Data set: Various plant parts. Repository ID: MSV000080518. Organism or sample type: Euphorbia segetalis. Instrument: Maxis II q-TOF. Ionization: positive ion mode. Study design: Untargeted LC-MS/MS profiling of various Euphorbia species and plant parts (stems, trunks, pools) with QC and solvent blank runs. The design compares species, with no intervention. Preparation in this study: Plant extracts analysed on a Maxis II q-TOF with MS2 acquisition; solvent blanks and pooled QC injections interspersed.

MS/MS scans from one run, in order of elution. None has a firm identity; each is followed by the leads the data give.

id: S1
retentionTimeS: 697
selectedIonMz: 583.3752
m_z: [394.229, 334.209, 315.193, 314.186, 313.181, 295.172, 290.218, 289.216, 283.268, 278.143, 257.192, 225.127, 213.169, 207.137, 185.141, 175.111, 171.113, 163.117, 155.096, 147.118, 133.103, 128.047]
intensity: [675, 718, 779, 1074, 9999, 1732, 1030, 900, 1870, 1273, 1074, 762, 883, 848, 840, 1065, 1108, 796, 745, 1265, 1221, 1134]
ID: Ion formula probably C34H51N2O6+.
Peak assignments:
  315.193: C20H27O3+
  313.181: C20H25O3+
  289.216: C19H29O2+
  225.127: C16H17O+
  207.137: C13H19O2+
  175.111: C12H15O+
  171.113: C8H15N2O2+

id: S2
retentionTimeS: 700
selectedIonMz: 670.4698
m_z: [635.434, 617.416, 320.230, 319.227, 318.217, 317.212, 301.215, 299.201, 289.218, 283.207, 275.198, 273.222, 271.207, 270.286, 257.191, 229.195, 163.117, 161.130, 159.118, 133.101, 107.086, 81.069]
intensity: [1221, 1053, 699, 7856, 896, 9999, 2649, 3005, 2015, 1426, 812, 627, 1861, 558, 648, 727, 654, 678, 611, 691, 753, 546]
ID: Low-mass fragments fit 107.086 C8H11+, 81.069 C6H9+.

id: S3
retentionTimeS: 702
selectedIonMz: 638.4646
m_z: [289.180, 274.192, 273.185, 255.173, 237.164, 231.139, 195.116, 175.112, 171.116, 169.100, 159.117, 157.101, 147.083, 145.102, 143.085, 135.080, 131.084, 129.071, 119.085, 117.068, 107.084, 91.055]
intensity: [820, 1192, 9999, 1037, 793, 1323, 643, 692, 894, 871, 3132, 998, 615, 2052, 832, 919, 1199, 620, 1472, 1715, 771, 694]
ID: Low-mass fragments fit 171.116 C13H15+, 169.100 C13H13+, 159.117 C12H15+, 157.101 C12H13+, 145.102 C11H13+, 143.085 C11H11+, 119.085 C9H11+, 91.055 C7H7+.
